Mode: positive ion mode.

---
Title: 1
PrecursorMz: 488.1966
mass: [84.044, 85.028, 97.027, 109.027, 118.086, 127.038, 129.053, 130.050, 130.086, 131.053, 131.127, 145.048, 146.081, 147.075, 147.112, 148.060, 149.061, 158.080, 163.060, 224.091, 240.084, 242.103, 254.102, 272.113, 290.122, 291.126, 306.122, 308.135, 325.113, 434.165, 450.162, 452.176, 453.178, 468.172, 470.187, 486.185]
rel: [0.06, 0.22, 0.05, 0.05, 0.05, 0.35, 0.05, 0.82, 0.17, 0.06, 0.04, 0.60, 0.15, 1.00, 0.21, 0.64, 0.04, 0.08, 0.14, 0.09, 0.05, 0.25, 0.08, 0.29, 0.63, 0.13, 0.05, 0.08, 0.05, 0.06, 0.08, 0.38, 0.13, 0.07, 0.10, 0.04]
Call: Precursor loses 2 H2O to 452.176. Small ions: 147.112 C6H15N2O2+, 147.075 C5H11N2O3+, 146.081 C6H12NO3+, 130.050 C5H8NO3+, 85.028 C4H5O2+, 84.044 C4H6NO+. No formula scored well. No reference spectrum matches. Observed at 14 s.

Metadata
Source given for the study: food metagenome
Instrument: maXis
This injection: food category: food_source_plant; extract: ethanol-water (19:1); setting: solid material, frozen; material: Grain_mixture_only_brewing; method: C18 reverse phase UHPLC, ESI positive, Bruker maXis impact HD
Title: GFOP - Food - Beverage - Data set 1
Tags: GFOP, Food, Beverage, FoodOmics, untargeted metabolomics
